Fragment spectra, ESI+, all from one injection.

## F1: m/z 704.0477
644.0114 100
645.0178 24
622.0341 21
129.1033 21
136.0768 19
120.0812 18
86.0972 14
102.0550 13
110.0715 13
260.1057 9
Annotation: Small ions: 120.0812 C8H10N+, 102.0550 C4H8NO2+, 86.0972 C5H12N+. Eluted at 13.7 min.

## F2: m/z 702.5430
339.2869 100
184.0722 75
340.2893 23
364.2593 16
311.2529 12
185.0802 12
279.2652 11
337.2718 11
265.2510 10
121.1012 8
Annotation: Ion formula C39H77NO7P+; adduct and structure open. Eluted at 13.2 min.

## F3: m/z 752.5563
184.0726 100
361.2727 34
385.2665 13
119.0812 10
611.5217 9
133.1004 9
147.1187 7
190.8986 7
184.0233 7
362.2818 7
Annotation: Best ion formula, uncertain: C43H79NO7P+. Class: Glycerophospholipids. (p = 0.76). Eluted at 13.2 min.
Peak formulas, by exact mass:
  133.1004 C10H13+
  184.0726 C5H15NO4P+
  361.2727 C23H37O3+
  362.2818 C19H41NO3P+

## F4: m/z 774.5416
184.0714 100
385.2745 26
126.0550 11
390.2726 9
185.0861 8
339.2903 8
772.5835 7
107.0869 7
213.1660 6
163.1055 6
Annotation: Ion formula C45H77NO7P+; adduct and structure open. Eluted at 13.3 min.

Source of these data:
Organism or sample type: Mus musculus
Mass spectrometer: maXis
Sample metadata: method: C18 reverse phase, ESI positive, maXis Impact HD; extract: methanol-water (7:3); health: healthy; treatment: gavage of Glycocholic acid; material: caecum; background: antibiotic treated (ampicillin, vancomycin, neomycin, metronidazole)
Study: Antibiotic Mice All Tissue
